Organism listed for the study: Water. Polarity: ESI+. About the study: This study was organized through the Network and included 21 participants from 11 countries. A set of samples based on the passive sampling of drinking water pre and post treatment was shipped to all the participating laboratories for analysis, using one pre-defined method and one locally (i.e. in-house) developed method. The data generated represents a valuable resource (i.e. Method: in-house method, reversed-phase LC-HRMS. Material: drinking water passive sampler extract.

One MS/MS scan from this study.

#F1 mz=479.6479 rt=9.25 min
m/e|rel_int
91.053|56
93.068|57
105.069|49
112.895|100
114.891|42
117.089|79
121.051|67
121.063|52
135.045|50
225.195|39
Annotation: Low-mass fragments fit 121.051 C5H5N4+. Formula: undetermined. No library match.
